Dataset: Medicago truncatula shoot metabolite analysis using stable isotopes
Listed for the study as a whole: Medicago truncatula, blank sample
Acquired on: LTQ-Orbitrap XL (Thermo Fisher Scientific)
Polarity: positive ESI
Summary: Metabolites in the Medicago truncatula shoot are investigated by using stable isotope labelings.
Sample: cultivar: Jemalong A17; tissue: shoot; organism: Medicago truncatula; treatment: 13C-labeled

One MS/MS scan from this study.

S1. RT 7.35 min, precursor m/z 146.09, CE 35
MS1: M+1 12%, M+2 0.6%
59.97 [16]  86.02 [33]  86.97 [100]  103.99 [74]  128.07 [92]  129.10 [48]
Best ion formula, uncertain: C5H12N3O2+. This spectrum alone may not be enough to confirm it.
